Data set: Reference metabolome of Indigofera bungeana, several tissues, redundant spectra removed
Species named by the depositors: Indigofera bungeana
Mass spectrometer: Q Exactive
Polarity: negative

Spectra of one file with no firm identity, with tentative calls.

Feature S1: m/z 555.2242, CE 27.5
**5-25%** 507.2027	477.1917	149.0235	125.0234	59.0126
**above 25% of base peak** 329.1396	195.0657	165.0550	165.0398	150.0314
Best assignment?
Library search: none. Formula: undetermined. Fragments with one fitting formula: 150.0314 C6H4N3O2-.

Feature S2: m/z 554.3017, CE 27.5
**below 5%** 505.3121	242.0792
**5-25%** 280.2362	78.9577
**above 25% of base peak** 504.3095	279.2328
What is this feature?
Likely the lipid LPC 18:2 (C26H50NO7P, [M+Cl]-).

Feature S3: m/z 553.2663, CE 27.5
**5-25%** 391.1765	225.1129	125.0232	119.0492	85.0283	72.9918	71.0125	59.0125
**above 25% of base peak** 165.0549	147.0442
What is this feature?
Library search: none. Formula candidates: C29H37N4O7- (88% of fragment height).

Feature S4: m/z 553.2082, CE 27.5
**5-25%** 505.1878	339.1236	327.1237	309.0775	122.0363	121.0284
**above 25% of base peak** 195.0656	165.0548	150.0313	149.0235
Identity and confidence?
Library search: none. Formula candidates: C23H33N6O8S- (97% of fragment height). Fragments with one fitting formula: 150.0313 C6H4N3O2-, 122.0363 C5H4N3O-.

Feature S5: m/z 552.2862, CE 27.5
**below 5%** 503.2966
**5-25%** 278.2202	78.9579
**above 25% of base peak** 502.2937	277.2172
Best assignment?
A weak lead: LPC 18:3, C26H48NO7P, [M+Cl]-.

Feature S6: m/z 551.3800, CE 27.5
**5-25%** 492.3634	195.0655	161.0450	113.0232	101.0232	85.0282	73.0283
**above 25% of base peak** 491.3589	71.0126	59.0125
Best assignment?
Composition C28H55O10-; not identified further.

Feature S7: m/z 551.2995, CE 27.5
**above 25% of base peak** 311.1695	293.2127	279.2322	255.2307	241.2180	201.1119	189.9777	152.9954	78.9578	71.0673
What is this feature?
Best ion formula, uncertain: C26H48O10P-.

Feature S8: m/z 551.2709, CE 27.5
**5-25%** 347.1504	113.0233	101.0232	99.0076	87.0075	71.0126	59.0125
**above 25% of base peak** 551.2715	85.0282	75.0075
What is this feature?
Ion C25H43O13-, likely [M-H]- of C25H44O13; structure open.

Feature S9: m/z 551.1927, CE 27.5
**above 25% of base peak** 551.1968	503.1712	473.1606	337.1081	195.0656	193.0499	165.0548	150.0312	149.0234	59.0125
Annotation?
Ion C30H31O10-, likely [M-H]- of C30H32O10; structure open.

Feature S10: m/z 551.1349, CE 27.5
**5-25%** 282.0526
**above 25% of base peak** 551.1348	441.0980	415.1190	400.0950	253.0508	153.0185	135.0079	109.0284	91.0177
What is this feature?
Best ion formula, uncertain: C32H23O9-.

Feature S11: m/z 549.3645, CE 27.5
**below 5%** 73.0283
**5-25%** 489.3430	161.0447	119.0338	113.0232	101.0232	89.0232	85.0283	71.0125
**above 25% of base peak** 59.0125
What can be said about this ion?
Best ion formula, uncertain: C28H53O10-. This spectrum alone may not be enough to confirm it.

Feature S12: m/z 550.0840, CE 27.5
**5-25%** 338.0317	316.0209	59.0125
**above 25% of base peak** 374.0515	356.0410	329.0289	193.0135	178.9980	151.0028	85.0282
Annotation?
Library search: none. Formula candidates: C31H15F3N3O2S- (92% of fragment height). Neutral losses: C6H8O6 to 374.0515.

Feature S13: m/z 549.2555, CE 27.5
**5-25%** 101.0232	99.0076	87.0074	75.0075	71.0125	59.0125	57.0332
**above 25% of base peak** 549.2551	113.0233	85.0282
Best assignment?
Best ion formula, uncertain: C25H41O13-. This spectrum alone may not be enough to confirm it.

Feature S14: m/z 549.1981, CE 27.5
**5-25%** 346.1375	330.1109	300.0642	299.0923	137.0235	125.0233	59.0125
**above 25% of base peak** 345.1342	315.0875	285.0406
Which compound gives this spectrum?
Assigned ions: 345.1342 C19H21O6-, 315.0875 C17H15O6-, 285.0406 C15H9O6-. Best ion formula, uncertain: C27H33O12-.

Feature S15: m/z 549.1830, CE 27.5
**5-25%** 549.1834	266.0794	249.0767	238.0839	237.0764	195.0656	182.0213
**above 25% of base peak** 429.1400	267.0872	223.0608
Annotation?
Best ion formula, uncertain: C23H33O15-.

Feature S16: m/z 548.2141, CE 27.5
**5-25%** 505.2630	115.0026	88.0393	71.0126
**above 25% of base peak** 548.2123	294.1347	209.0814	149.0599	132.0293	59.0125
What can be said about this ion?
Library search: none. Formula: undetermined.

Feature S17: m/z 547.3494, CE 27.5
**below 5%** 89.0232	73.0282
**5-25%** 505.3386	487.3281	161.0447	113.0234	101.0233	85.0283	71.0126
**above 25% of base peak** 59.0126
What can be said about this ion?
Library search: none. Formula: undetermined. Neutral losses: C2H2O to 505.3386, C2H4O2 to 487.3281.

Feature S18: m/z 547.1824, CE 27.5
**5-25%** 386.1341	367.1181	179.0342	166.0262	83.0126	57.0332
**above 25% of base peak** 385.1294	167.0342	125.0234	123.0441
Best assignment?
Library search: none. Formula: undetermined. Neutral losses: C6H10O5 to 385.1294. Fragments with one fitting formula: 166.0262 C6H4N3O3-.

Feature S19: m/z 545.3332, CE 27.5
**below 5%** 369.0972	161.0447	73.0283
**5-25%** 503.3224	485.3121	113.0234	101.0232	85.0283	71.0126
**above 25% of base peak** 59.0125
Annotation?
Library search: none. Formula: undetermined. Neutral losses: C2H2O to 503.3224, C2H4O2 to 485.3121.

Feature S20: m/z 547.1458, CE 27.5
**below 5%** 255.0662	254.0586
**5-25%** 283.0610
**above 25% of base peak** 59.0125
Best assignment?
Composition C26H27O13-; not identified further.

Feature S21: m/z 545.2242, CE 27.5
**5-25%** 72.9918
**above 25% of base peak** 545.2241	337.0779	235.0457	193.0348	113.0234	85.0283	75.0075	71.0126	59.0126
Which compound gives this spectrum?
Ion C25H37O13-, likely [M-H]- of C25H38O13; structure open.

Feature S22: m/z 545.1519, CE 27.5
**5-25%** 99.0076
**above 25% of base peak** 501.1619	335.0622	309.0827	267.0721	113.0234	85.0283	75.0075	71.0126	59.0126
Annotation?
Peaks explained: 501.1619 C22H29O13-, 309.0827 C11H17O10-, 267.0721 C9H15O9-. Best ion formula, uncertain: C23H29O15-.

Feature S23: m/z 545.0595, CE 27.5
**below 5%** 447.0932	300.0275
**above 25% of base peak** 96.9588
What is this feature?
Reads as inorganic or metal-containing ion.

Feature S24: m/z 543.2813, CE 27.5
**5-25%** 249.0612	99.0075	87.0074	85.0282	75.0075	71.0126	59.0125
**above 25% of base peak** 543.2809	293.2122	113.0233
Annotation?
Best ion formula, uncertain: C27H43O11-. This spectrum alone may not be enough to confirm it.

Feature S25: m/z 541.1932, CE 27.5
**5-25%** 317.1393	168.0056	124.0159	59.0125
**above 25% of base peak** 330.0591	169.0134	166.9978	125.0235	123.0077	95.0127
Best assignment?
Ion C25H33O13-, likely [M-H]- of C25H34O13; structure open.

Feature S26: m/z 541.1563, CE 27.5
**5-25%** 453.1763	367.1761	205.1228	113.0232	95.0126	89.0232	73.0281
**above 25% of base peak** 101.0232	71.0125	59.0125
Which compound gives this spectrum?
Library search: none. Formula: undetermined.

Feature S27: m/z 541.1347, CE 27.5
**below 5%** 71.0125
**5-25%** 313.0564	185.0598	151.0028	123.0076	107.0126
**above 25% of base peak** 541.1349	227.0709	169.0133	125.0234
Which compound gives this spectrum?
Best ion formula, uncertain: C27H25O12-. This spectrum alone may not be enough to confirm it.

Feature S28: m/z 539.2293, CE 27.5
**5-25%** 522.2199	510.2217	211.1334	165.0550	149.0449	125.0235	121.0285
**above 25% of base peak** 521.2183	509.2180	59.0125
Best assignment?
Peaks explained: 521.2183 C30H33O8-, 509.2180 C29H33O8-, 211.1334 C12H19O3-, 165.0550 C9H9O3-, 149.0449 C5H9O5-. Tentatively COc1cc(CC(CO)C(CO)Cc2cc(OC)c3c(c2)C(CO)C(c2ccc(O)c(OC)c2)O3)ccc1O or a related isomer (C30H36O9, [M-H]-).
Possible structures for C30H36O9 [M-H]- (probability): COc1cc(CC(CO)C(CO)Cc2cc(OC)c3c(c2)C(CO)C(c2ccc(O)c(OC)c2)O3)ccc1O 0.35; none of these 0.65

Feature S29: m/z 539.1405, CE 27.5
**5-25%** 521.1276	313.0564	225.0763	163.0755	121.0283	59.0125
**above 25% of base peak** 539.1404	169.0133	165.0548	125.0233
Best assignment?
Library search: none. Formula: undetermined.

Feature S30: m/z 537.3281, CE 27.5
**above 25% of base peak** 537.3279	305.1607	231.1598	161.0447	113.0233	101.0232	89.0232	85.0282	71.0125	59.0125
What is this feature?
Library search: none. Formula candidates: C27H45N4O7- (97% of fragment height).

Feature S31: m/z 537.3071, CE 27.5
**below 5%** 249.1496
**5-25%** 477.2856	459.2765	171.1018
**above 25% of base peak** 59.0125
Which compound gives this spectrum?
Best ion formula, uncertain: C29H45O9-. This spectrum alone may not be enough to confirm it.

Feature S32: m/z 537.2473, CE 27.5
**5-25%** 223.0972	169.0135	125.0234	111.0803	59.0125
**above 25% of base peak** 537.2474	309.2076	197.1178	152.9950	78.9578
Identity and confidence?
Best ion formula, uncertain: C24H42O11P-. This spectrum alone may not be enough to confirm it.

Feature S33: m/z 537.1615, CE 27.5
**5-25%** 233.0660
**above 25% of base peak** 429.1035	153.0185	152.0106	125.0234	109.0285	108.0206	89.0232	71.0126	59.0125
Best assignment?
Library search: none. Formula candidates: C18H29N6O11S- (97% of fragment height). Fragments with one fitting formula: 108.0206 C4H2N3O-.

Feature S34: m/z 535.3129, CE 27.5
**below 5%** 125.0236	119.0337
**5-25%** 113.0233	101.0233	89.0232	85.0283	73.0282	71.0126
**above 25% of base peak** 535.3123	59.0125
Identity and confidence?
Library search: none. Formula candidates: C27H43N4O7- (84% of fragment height).
